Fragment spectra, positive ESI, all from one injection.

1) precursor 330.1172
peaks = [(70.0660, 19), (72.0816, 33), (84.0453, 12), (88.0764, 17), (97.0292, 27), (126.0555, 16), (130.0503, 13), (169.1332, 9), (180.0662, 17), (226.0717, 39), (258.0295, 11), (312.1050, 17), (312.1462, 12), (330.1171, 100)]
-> Tentative composition C12H21NNaO8+. Another ion of the same compound would help confirm this. tR 4.0 min.
Peak assignments: m/z 70.0660 C4H8N+; m/z 72.0816 C4H10N+; m/z 84.0453 C4H6NO+; m/z 88.0764 C4H10NO+; m/z 97.0292 C5H5O2+; m/z 126.0555 C6H8NO2+; m/z 130.0503 C5H8NO3+; m/z 180.0662 C9H10NO3+ (C3H11NaO5 lost); m/z 226.0717 C10H12NO5+ (C2H9NaO3 lost); m/z 330.1171 precursor

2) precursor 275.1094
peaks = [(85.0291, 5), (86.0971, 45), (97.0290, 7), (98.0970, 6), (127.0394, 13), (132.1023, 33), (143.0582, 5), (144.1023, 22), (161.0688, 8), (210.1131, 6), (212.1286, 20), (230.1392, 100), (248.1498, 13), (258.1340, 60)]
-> By mass alone: 97.0290 C5H5O2+. Formula: undetermined. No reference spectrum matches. tR 4.0 min.

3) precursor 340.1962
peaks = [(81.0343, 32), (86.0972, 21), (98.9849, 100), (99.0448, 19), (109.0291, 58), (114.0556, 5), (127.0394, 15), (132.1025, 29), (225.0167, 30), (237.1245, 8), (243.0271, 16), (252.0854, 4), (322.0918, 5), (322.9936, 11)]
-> Tentative composition C14H30NO8+. This spectrum alone may not be enough to confirm it. tR 4.0 min.
Peak assignments: m/z 81.0343 C5H5O+; m/z 99.0448 C5H7O2+; m/z 109.0291 C6H5O2+; m/z 127.0394 C6H7O3+

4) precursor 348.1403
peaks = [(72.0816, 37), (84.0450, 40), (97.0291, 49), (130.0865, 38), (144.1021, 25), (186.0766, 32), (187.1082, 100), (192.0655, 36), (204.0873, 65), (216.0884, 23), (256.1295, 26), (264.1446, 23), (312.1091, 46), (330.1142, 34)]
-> By mass alone: 144.1021 C7H14NO2+, 130.0865 C6H12NO2+, 97.0291 C5H5O2+, 84.0450 C4H6NO+, 72.0816 C4H10N+. Formula candidates: C13H22N3O8+ 0.22. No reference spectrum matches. tR 4.0 min.

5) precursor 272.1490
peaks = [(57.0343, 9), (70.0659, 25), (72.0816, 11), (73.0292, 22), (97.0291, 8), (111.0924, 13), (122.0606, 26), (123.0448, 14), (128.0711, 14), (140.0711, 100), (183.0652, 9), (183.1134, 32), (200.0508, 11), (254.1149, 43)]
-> Tentative composition C13H22NO5+. tR 3.9 min.
Peak assignments: m/z 57.0343 C3H5O+; m/z 70.0659 C4H8N+; m/z 72.0816 C4H10N+; m/z 73.0292 C3H5O2+ (C10H17NO3 lost); m/z 97.0291 C5H5O2+ (C8H17NO3 lost); m/z 122.0606 C7H8NO+ (C6H14O4 lost); m/z 123.0448 C7H7O2+ (C6H15NO3 lost); m/z 128.0711 C6H10NO2+ (C7H12O3 lost); m/z 140.0711 C7H10NO2+ (C6H12O3 lost); m/z 183.0652 C9H11O4+ (C4H11NO lost)

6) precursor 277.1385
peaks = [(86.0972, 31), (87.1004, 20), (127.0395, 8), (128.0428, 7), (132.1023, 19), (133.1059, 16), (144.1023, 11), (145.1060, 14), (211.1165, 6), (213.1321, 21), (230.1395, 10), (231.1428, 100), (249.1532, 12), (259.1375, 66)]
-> By mass alone: 144.1023 C7H14NO2+, 132.1023 C6H14NO2+, 127.0395 C6H7O3+, 86.0972 C5H12N+. Formula: undetermined. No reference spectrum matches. tR 4.0 min.

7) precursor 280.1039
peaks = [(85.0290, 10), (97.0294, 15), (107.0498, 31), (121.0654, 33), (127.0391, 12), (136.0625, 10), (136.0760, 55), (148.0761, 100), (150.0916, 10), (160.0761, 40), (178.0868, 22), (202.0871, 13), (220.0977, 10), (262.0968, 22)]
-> Tentative composition C11H14N5O4+. This spectrum alone may not be enough to confirm it. tR 4.0 min.
Chance of each structure for C11H13N5O4 [M+H]+: decoyinine, C=C1OC(CO)(n2cnc3c(N)ncnc32)C(O)C1O: 20%; other: 80%
Peak assignments: m/z 85.0290 C4H5O2+ (C7H9N5O2 lost); m/z 97.0294 C5H5O2+ (C6H9N5O2 lost); m/z 107.0498 C7H7O+ (C4H7N5O3 lost); m/z 121.0654 C8H9O+ (C3H5N5O3 lost); m/z 127.0391 C6H7O3+ (C5H7N5O lost); m/z 136.0625 C5H6N5+ (C6H8O4 lost); m/z 136.0760 C8H10NO+ (C3H4N4O3 lost); m/z 148.0761 C9H10NO+ (C2H4N4O3 lost); m/z 150.0916 C9H12NO+ (C2H2N4O3 lost)

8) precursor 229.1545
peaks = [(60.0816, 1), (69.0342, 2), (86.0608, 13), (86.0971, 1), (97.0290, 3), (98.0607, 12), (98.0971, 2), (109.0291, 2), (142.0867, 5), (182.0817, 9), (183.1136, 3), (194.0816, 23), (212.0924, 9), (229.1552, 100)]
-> Tentative composition C11H21N2O3+. This spectrum alone may not be enough to confirm it. tR 4.0 min.

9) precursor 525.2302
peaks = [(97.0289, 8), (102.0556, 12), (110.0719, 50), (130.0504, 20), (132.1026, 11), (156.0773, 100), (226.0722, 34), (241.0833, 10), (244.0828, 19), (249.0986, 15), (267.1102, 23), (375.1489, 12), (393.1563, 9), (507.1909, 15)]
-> Tentative composition C22H33N6O9+. This spectrum alone may not be enough to confirm it. tR 4.0 min.
Chance of each structure for C22H32N6O9 [M+H]+: NC(=O)CCC(NC(=O)C(N)CO)C(=O)NC(CCC(N)=O)C(=O)NC(Cc1ccc(O)cc1)C(=O)O (in silico): 11%; other: 89%
Peak assignments: m/z 97.0289 C5H5O2+; m/z 102.0556 C4H8NO2+; m/z 110.0719 C5H8N3+; m/z 130.0504 C5H8NO3+; m/z 132.1026 C6H14NO2+; m/z 156.0773 C6H10N3O2+; m/z 226.0722 C10H12NO5+; m/z 241.0833 C10H13N2O5+; m/z 244.0828 C10H14NO6+; m/z 267.1102 C11H15N4O4+

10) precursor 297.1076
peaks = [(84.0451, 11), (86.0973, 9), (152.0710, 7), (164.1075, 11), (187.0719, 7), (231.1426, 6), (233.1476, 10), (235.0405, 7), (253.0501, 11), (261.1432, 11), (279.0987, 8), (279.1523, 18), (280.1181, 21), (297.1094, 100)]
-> Neutral losses: H2O to 279.0987. By mass alone: 164.1075 C10H14NO+, 152.0710 C8H10NO2+, 86.0973 C5H12N+, 84.0451 C4H6NO+. Formula: undetermined. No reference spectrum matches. tR 4.0 min.

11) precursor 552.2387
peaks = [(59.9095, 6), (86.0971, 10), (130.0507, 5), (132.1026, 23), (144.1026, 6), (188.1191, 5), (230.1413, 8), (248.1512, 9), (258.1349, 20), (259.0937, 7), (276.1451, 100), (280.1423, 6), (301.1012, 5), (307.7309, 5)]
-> By mass alone: 144.1026 C7H14NO2+, 132.1026 C6H14NO2+, 130.0507 C5H8NO3+, 86.0971 C5H12N+. Formula candidates: C22H38N3O13+ 0.20. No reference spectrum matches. tR 4.0 min.

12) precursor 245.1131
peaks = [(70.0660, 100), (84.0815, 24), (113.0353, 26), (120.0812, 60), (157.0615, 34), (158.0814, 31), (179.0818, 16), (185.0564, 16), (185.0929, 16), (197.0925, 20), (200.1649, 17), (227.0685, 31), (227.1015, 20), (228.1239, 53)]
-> Ion C10H17N2O5+, likely [M+H]+ of C10H16N2O5; structure open. Class: Carboxylic acids and derivatives. tR 4.0 min.
Peak assignments: m/z 70.0660 C4H8N+ (C6H9NO5 lost); m/z 84.0815 C5H10N+ (C5H7NO5 lost); m/z 113.0353 C4H5N2O2+ (C6H12O3 lost); m/z 120.0812 C8H10N+ (C2H7NO5 lost); m/z 157.0615 C6H9N2O3+ (C4H8O2 lost); m/z 158.0814 C7H12NO3+ (C3H5NO2 lost); m/z 179.0818 C9H11N2O2+ (CH6O3 lost); m/z 185.0564 C7H9N2O4+ (C3H8O lost); m/z 185.0929 C8H13N2O3+ (C2H4O2 lost); m/z 197.0925 C9H13N2O3+ (CH4O2 lost)

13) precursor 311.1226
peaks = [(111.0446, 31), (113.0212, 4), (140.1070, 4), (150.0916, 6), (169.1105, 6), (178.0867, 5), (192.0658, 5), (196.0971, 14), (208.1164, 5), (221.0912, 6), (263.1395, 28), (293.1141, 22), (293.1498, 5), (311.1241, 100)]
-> Neutral losses: H2O to 293.1141. Formula candidates: C14H19N2O6+ 0.85. The first would be C14H18N2O6 as [M+H]+. Under C14H19N2O6+: assigned ions: 293.1141 C14H17N2O5+, 196.0971 C10H14NO3+, 192.0658 C10H10NO3+, 178.0867 C10H12NO2+, 150.0916 C9H12NO+, 140.1070 C8H14NO+, 111.0446 C6H7O2+. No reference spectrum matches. tR 4.0 min.

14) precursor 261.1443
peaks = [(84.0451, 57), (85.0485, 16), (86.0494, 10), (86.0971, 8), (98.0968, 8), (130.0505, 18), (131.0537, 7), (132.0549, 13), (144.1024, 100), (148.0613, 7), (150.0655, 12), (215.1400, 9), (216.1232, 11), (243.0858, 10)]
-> Ion C11H21N2O5+, likely [M+H]+ of C11H20N2O5; structure open. Class: Carboxylic acids and derivatives. tR 4.0 min.
Peak assignments: m/z 84.0451 C4H6NO+ (C7H15NO4 lost); m/z 86.0971 C5H12N+ (C6H9NO5 lost); m/z 98.0968 C6H12N+ (C5H9NO5 lost); m/z 130.0505 C5H8NO3+ (C6H13NO2 lost); m/z 144.1024 C7H14NO2+ (C4H7NO3 lost); m/z 148.0613 C5H10NO4+ (C6H11NO lost); m/z 215.1400 C10H19N2O3+ (CH2O2 lost); m/z 216.1232 C10H18NO4+ (CH3NO lost)

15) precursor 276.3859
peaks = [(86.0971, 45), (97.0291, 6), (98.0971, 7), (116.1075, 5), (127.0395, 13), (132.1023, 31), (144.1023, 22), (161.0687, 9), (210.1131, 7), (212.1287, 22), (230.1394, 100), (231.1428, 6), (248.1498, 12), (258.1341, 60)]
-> Formula: undetermined. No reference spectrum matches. tR 4.0 min.

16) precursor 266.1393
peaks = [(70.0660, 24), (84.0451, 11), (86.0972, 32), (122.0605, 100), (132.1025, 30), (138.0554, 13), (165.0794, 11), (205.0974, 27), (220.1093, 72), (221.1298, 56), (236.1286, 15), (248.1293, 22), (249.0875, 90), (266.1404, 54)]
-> Tentative composition C14H20NO4+. tR 3.9 min.
Peak assignments: m/z 70.0660 C4H8N+ (C10H12O4 lost); m/z 84.0451 C4H6NO+ (C10H14O3 lost); m/z 86.0972 C5H12N+ (C9H8O4 lost); m/z 122.0605 C7H8NO+ (C7H12O3 lost); m/z 132.1025 C6H14NO2+ (C8H6O2 lost); m/z 138.0554 C7H8NO2+ (C7H12O2 lost); m/z 165.0794 C9H11NO2+•; m/z 236.1286 C13H18NO3+ (CH2O lost); m/z 248.1293 C14H18NO3+ (H2O lost); m/z 266.1404 precursor

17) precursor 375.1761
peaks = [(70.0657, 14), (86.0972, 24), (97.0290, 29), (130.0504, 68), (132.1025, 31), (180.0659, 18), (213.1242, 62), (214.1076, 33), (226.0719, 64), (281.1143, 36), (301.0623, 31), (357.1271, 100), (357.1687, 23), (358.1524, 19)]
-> Tentative composition C16H27N2O8+. tR 4.0 min.
Peak assignments: m/z 70.0657 C4H8N+; m/z 86.0972 C5H12N+; m/z 97.0290 C5H5O2+; m/z 130.0504 C5H8NO3+; m/z 132.1025 C6H14NO2+; m/z 180.0659 C9H10NO3+ (C7H17NO5 lost); m/z 213.1242 C10H17N2O3+ (C6H10O5 lost); m/z 214.1076 C10H16NO4+ (C6H11NO4 lost); m/z 226.0719 C10H12NO5+ (C6H15NO3 lost); m/z 281.1143 C13H17N2O5+ (C3H10O3 lost); m/z 358.1524 C16H24NO8+ (NH3 lost)

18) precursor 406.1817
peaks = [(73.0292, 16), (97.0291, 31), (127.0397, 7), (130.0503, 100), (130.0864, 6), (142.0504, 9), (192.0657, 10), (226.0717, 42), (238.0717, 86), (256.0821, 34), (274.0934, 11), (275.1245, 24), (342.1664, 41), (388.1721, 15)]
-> Neutral losses: H2O to 388.1721, CH2O2 + H2O to 342.1664. By mass alone: 142.0504 C6H8NO3+, 130.0864 C6H12NO2+, 130.0503 C5H8NO3+, 127.0397 C6H7O3+, 97.0291 C5H5O2+, 73.0292 C3H5O2+. Formula: undetermined. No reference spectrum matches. tR 4.0 min.

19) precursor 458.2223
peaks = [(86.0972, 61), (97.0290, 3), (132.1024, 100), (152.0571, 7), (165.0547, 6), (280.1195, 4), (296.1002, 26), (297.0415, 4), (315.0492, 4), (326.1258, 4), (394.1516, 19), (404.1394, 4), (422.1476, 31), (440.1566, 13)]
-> By mass alone: 132.1024 C6H14NO2+, 86.0972 C5H12N+. Formula: undetermined. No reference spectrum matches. tR 4.0 min.

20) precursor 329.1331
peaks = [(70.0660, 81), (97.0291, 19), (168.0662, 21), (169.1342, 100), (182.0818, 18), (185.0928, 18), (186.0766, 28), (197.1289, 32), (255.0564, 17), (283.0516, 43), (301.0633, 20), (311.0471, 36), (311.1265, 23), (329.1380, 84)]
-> By mass alone: 169.1342 C9H17N2O+, 168.0662 C8H10NO3+, 97.0291 C5H5O2+, 70.0660 C4H8N+. Formula: undetermined. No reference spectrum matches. tR 4.0 min.

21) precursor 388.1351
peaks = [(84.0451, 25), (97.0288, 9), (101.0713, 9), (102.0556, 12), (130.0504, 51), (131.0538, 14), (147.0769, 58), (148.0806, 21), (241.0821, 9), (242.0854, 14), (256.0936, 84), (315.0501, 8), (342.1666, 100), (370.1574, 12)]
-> Neutral losses: C5H8O4 to 256.0936. By mass alone: 147.0769 C5H11N2O3+, 130.0504 C5H8NO3+, 102.0556 C4H8NO2+, 101.0713 C4H9N2O+, 97.0288 C5H5O2+, 84.0451 C4H6NO+. Formula: undetermined. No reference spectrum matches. tR 4.0 min.

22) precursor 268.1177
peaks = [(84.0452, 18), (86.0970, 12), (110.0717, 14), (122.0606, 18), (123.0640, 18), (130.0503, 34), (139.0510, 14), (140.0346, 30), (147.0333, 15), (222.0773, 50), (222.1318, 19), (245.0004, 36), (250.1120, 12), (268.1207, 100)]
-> Tentative composition C13H18NO5+. Another ion of the same compound would help confirm this. tR 4.0 min.
Peak assignments: m/z 84.0452 C4H6NO+ (C9H12O4 lost); m/z 86.0970 C5H12N+ (C8H6O5 lost); m/z 122.0606 C7H8NO+ (C6H10O4 lost); m/z 130.0503 C5H8NO3+ (C8H10O2 lost); m/z 140.0346 C6H6NO3+ (C7H12O2 lost); m/z 222.0773 C11H12NO4+ (C2H6O lost); m/z 268.1207 precursor

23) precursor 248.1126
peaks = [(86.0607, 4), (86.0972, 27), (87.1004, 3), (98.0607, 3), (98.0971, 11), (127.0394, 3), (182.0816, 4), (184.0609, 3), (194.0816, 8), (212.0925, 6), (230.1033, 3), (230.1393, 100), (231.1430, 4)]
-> Ion C10H18NO6+, likely [M+H]+ of C10H17NO6; structure open. Much of the strong signal is not assigned to this ion. tR 4.0 min.

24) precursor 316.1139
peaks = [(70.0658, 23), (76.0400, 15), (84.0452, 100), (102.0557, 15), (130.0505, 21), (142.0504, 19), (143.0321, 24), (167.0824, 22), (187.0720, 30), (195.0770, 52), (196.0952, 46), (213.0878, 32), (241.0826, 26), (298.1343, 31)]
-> Ion C12H18N3O7+, likely [M+H]+ of C12H17N3O7; structure open. tR 4.0 min.
Peak assignments: m/z 70.0658 C4H8N+; m/z 76.0400 C2H6NO2+; m/z 84.0452 C4H6NO+; m/z 102.0557 C4H8NO2+; m/z 130.0505 C5H8NO3+ (C7H10N2O4 lost); m/z 142.0504 C6H8NO3+ (C6H10N2O4 lost); m/z 167.0824 C8H11N2O2+ (C4H7NO5 lost); m/z 187.0720 C7H11N2O4+ (C5H7NO3 lost); m/z 195.0770 C9H11N2O3+ (C3H7NO4 lost); m/z 213.0878 C9H13N2O4+ (C3H5NO3 lost); m/z 241.0826 C10H13N2O5+ (C2H5NO2 lost)

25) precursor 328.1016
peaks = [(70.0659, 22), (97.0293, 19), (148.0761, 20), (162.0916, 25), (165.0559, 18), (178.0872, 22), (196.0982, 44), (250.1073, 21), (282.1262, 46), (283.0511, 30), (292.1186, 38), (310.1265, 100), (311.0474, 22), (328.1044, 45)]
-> By mass alone: 162.0916 C10H12NO+, 97.0293 C5H5O2+, 70.0659 C4H8N+. Formula: undetermined. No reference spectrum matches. tR 4.0 min.

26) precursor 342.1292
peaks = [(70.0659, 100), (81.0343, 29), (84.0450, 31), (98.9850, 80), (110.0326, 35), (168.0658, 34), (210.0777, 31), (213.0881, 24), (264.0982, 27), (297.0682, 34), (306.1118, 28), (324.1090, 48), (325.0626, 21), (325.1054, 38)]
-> Ion C14H20N3O7+, likely [M+H]+ of C14H19N3O7; structure open. tR 4.0 min.
Peak assignments: m/z 70.0659 C4H8N+; m/z 81.0343 C5H5O+; m/z 84.0450 C4H6NO+; m/z 168.0658 C8H10NO3+ (C6H10N2O4 lost); m/z 210.0777 C10H12NO4+ (C4H8N2O3 lost); m/z 213.0881 C9H13N2O4+ (C5H7NO3 lost); m/z 264.0982 C12H14N3O4+ (C2H6O3 lost); m/z 325.1054 C14H17N2O7+ (NH3 lost)

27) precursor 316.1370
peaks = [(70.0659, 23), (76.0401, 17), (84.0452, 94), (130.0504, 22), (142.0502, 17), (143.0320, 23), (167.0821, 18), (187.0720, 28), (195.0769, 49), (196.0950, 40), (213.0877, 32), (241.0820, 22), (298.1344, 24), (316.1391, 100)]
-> By mass alone: 167.0821 C8H11N2O2+, 130.0504 C5H8NO3+, 84.0452 C4H6NO+, 76.0401 C2H6NO2+, 70.0659 C4H8N+. Formula: undetermined. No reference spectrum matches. tR 4.0 min.

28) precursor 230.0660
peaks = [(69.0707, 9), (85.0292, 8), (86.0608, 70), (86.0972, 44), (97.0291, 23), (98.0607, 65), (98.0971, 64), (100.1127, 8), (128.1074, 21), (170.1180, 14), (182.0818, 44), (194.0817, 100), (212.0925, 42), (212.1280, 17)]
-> By mass alone: 98.0607 C5H8NO+, 97.0291 C5H5O2+, 86.0608 C4H8NO+, 85.0292 C4H5O2+, 69.0707 C5H9+. Formula: undetermined. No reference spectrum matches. tR 4.0 min.

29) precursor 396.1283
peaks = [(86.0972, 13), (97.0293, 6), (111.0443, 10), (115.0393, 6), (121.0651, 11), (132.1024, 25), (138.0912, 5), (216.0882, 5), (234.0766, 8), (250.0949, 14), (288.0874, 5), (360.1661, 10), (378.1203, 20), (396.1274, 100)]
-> Neutral losses: H2O to 378.1203, C6H10O5 to 234.0766. By mass alone: 132.1024 C6H14NO2+, 121.0651 C8H9O+, 115.0393 C5H7O3+, 111.0443 C6H7O2+, 97.0293 C5H5O2+, 86.0972 C5H12N+. Formula: undetermined. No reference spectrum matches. tR 4.0 min.

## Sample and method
Source given for the study: cereal vinegar sediment (food)
Acquired on: Q Exactive HF-X
Method: positive mode, HSS T3, Q Exactive HF-X
Extract: 80% methanol
Material: cereal vinegar sediment
Data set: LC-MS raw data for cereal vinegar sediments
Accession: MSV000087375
